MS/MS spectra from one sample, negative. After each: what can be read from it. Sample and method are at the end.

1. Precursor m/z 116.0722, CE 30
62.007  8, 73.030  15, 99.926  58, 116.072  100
Ion C5H10NO2-, likely [M-H]- of C5H11NO2; structure open. The spectrum may be mixed. Retention time: 298 s.

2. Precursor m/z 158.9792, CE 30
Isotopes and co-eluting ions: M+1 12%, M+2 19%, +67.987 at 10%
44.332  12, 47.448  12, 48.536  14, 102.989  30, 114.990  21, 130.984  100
Likely magnesium adduct ion: MgC3H3O6-. Estimated probability 0.86. Retention time: 306 s.

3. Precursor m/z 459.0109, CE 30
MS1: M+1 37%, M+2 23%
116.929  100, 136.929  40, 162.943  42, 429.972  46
Likely inorganic or metal-containing ion. Estimated probability 0.65. Retention time: 307 s.

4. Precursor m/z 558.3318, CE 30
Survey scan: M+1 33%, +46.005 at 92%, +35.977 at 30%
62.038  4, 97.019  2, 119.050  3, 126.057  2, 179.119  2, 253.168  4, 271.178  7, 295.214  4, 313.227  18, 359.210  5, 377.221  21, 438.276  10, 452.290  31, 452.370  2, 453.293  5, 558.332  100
Best ion formula, uncertain: C29H44N5O6-. Estimated probability 0.61. Retention time: 310 s.
Peak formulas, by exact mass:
  558.332: precursor
  452.290: C22H38N5O5- loss of C7H6O
  438.276: C26H36N3O3- loss of C3H8N2O3
  377.221: C19H29N4O4- loss of C10H15NO2
  359.210: C19H27N4O3- loss of C10H17NO3
  271.178: C12H23N4O3-
  253.168: C12H21N4O2-
  179.119: C10H15N2O-
  126.057: C6H8NO2-
  119.050: C8H7O-

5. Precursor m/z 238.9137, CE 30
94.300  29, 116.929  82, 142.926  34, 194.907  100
Likely inorganic or metal-containing ion. A better scan would help confirm this. Estimated probability 0.78. Retention time: 316 s.

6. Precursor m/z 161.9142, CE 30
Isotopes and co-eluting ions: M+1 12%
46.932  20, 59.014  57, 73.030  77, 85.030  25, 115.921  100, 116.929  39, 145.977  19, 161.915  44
Formula: undetermined. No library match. Retention time: 317 s.

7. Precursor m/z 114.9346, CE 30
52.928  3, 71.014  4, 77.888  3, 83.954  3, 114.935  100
Likely inorganic or metal-containing ion. Estimated probability 0.65. Retention time: 319 s.

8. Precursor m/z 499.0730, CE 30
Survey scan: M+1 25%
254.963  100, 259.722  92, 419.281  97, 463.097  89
Best ion formula, uncertain: C26H21Cl2O6-. Estimated probability 0.54. Retention time: 326 s.
Peak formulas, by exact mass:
  463.097: C26H20ClO6- loss of HCl
  254.963: C11H5Cl2O3-

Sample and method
MS platform: Thermo Orbitrap Exploris 120
Treatment: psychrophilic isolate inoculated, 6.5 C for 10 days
Group: psychrophile
Method: negative ion mode
Strain: isolate A40
Material: sterilized milk culture
Sample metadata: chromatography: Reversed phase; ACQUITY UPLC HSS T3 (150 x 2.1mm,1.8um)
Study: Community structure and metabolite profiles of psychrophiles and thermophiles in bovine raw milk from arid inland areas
